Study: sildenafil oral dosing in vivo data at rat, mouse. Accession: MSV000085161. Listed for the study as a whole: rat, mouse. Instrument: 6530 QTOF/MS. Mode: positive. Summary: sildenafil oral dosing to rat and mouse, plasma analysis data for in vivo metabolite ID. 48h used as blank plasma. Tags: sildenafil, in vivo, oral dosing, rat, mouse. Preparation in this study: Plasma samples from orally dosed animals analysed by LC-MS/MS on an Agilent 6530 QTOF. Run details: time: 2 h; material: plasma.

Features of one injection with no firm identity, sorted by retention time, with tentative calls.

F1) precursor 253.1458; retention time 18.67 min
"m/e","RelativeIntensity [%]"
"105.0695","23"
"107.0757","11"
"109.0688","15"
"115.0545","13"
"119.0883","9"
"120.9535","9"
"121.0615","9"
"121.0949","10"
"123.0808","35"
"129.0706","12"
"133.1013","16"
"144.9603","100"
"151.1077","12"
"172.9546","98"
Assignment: Small ions: 133.1013 C10H13+. Formula: undetermined. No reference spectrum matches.

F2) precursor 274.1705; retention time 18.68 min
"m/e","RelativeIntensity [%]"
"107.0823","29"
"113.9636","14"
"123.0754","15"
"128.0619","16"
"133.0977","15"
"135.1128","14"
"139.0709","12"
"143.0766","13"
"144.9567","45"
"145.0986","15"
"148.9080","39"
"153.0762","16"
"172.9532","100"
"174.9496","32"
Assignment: Formula: undetermined. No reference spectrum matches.

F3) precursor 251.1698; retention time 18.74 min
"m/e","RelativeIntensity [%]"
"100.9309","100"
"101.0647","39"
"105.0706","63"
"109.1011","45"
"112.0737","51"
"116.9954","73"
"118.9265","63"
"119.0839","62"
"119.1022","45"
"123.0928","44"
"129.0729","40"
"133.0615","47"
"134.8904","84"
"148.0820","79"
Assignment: Formula: undetermined. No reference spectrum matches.

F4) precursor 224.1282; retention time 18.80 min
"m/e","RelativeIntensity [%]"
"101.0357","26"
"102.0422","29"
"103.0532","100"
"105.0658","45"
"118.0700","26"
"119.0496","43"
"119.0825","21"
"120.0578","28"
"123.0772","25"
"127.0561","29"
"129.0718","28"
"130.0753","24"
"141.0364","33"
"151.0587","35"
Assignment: Best ion formula, uncertain: C12H18NO3+. Much of the strong signal is not assigned to this ion.

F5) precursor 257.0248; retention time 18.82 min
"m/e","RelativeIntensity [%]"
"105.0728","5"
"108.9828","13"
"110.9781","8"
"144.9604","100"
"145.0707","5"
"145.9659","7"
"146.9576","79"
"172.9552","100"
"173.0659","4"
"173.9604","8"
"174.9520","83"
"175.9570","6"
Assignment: Likely inorganic or metal-containing ion. (p = 0.80)

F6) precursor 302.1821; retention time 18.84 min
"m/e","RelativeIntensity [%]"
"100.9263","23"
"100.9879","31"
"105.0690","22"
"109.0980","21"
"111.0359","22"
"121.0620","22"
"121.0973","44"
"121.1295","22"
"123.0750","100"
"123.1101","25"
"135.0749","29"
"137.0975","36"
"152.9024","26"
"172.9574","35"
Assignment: Small ions: 121.0973 C4H13N2O2+. Formula: undetermined. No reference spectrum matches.

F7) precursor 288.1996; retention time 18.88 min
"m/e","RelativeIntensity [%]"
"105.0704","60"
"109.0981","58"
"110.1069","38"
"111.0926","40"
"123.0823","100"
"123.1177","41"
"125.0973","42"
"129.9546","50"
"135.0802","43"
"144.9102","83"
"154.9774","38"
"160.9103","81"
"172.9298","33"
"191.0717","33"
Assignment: Formula: undetermined. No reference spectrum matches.

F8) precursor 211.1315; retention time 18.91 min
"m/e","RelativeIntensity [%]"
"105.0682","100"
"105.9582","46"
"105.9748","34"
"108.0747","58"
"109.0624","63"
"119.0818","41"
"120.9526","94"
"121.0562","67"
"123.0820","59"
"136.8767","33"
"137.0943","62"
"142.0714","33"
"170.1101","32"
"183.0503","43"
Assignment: Formula: undetermined. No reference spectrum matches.

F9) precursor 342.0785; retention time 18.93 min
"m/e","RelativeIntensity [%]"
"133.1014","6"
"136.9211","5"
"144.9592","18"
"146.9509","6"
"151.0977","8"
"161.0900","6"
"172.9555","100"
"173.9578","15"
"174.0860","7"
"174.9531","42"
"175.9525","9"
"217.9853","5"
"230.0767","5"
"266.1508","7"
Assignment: Small ions: 133.1014 C10H13+. Formula: undetermined. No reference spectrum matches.

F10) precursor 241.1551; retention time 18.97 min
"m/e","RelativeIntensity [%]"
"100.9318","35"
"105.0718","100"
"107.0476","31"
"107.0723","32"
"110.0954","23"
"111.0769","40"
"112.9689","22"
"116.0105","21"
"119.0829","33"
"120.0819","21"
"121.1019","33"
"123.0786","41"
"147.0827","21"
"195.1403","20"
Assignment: Best ion formula, uncertain: C12H21N2O3+. This scan alone may not settle the call. Much of the strong signal is not assigned to this ion.

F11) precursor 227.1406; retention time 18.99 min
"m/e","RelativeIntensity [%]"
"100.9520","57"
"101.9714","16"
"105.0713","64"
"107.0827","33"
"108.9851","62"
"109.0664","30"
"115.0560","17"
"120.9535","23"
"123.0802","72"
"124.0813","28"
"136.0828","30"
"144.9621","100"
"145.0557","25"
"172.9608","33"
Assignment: Formula: undetermined. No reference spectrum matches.

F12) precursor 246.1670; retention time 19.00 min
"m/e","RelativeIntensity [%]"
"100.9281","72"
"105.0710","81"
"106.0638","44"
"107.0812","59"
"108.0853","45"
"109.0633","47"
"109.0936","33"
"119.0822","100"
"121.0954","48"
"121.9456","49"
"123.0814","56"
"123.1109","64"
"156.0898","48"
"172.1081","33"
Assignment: Small ions: 172.1081 C7H14N3O2+. Formula: undetermined. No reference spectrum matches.

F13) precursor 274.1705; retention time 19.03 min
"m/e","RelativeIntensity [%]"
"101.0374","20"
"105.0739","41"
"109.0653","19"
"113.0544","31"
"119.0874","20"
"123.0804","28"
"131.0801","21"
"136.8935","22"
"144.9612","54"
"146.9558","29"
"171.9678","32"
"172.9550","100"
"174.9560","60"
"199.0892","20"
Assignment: Small ions: 109.0653 C7H9O+. Formula: undetermined. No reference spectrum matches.

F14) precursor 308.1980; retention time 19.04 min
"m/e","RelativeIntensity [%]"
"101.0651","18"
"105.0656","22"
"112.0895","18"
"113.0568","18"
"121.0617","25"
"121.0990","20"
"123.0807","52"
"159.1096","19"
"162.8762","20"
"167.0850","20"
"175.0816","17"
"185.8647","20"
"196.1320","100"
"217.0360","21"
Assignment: Small ions: 105.0656 C3H9N2O2+. Formula: undetermined. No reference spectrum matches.

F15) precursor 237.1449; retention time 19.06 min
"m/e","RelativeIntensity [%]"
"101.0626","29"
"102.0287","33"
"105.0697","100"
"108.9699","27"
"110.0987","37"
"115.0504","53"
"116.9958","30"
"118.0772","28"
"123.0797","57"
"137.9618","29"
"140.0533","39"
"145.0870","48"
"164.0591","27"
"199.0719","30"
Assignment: Formula: undetermined. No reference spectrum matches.

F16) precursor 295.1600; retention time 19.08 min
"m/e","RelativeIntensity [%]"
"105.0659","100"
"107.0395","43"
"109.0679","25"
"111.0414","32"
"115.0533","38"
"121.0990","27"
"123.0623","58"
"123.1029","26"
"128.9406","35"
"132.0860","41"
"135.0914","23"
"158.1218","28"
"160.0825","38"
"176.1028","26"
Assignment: Small ions: 135.0914 C8H11N2+, 105.0659 C3H9N2O2+. Formula: undetermined. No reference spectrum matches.

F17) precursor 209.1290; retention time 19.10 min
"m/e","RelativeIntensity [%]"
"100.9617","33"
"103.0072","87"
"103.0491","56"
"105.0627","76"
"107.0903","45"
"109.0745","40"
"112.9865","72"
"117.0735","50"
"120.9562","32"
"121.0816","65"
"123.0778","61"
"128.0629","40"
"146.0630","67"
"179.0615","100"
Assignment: Best ion formula, uncertain: C11H17N2O2+. This scan alone may not settle the call. Much of the strong signal is not assigned to this ion.

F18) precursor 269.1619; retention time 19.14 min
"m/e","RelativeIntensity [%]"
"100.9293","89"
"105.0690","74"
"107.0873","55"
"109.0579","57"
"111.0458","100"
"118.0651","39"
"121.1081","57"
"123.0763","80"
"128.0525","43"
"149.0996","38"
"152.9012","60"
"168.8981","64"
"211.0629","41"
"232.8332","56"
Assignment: Small ions: 118.0651 C8H8N+. Formula: undetermined. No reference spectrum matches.

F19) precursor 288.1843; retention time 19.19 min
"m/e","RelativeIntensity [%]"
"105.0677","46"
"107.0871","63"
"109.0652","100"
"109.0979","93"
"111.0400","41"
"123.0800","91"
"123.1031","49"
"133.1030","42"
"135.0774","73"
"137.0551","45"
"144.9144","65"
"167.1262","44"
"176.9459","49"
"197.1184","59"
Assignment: Small ions: 109.0652 C7H9O+. Formula: undetermined. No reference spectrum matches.

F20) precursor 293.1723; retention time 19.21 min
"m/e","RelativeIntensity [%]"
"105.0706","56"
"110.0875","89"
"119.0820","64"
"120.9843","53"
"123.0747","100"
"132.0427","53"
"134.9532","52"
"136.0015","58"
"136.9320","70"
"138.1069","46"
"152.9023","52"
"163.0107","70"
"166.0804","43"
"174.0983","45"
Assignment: Small ions: 119.0820 C4H11N2O2+. Formula: undetermined. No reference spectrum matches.

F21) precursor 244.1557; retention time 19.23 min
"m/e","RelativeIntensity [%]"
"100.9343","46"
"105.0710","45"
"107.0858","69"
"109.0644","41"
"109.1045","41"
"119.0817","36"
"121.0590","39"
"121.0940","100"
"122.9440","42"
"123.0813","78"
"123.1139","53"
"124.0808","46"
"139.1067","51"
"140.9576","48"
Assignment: Small ions: 107.0858 C8H11+. Formula: undetermined. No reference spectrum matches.

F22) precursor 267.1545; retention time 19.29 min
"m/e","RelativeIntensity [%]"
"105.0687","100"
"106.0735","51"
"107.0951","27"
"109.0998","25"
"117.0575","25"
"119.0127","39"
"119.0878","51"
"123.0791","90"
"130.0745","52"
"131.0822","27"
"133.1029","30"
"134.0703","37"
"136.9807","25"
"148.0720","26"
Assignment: Formula: undetermined. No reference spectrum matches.

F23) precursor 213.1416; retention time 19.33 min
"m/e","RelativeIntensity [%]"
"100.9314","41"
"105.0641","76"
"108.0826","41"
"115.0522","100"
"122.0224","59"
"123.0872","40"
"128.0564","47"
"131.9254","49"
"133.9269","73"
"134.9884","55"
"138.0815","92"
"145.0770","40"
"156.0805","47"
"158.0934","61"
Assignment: Formula: undetermined. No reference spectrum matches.

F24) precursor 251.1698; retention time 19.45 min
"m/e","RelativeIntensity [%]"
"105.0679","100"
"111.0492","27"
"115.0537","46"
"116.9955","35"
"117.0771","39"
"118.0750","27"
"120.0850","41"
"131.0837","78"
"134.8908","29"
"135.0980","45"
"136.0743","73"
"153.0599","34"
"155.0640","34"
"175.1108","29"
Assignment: Formula: undetermined. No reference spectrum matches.

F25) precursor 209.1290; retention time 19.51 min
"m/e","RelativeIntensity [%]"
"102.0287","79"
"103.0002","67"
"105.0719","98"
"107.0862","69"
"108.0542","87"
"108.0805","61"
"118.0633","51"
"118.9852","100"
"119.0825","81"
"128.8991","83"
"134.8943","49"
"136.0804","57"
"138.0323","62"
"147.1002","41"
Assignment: Small ions: 108.0805 C7H10N+. Formula: undetermined. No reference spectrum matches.

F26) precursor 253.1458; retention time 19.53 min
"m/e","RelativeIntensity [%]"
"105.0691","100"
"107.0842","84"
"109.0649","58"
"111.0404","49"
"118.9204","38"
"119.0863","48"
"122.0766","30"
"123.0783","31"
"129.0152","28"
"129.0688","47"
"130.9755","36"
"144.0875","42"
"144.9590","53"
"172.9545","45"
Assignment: Formula: undetermined. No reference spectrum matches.

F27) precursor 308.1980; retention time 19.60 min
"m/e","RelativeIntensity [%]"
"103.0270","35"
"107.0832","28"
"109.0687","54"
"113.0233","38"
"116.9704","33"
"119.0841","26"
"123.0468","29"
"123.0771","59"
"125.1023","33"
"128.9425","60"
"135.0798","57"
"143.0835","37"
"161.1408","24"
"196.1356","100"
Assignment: Small ions: 113.0233 C5H5O3+. Formula: undetermined. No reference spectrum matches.

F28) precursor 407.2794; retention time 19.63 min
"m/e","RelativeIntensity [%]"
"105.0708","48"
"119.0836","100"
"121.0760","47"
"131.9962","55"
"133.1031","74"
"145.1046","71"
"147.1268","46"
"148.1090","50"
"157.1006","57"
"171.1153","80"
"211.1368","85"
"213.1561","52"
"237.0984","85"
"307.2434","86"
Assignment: Best ion formula, uncertain: C24H39O5+. Much of the strong signal is not assigned to this ion.

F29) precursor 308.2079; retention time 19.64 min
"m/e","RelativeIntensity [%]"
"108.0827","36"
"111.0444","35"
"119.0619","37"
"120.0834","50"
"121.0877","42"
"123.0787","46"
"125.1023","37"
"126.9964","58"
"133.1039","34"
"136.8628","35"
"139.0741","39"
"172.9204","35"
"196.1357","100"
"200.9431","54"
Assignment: Formula: undetermined. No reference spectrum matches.
